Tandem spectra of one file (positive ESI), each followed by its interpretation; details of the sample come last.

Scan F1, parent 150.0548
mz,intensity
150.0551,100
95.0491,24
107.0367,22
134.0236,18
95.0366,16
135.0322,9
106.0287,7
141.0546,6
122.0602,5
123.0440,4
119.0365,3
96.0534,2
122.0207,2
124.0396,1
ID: Ion C8H8NO2+, likely [M+H]+ of C8H7NO2; structure open. Confidence 0.86. Observed at 2.0 min.

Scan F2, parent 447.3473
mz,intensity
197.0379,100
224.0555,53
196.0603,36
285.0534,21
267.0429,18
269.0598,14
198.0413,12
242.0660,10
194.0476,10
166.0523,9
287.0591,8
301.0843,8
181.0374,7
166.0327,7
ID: Ion formula probably C28H47O4+. This scan alone may not settle the call. Some main peaks are unassigned, so the spectrum may be mixed. Observed at 2.0 min.

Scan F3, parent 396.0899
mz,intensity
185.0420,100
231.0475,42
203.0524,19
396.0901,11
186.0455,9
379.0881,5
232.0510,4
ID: Likely DIMBOA + O-Hex, COc1ccc2c(c1)OC(OC1OC(CO)C(O)C(O)C1O)C(=O)N2O or a close isomer (C15H19NO10, [M+Na]+). Confidence 0.86. Observed at 2.0 min.
Structure candidates for C15H19NO10 [M+Na]+, most likely first: DIMBOA + O-Hex, COc1ccc2c(c1)OC(OC1OC(CO)C(O)C(O)C1O)C(=O)N2O 86% | none of these 14%

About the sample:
Organism or sample type: Zea mays with Bacillus subtilis
Instrument: Q-Exactive
Preparation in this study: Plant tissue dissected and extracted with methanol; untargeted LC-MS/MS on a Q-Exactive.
Extract: methanol
Treatment: Bacillus subtilis inoculation
Material: corn plant tissue
Project: Corn-Bacillus Interaction V
MassIVE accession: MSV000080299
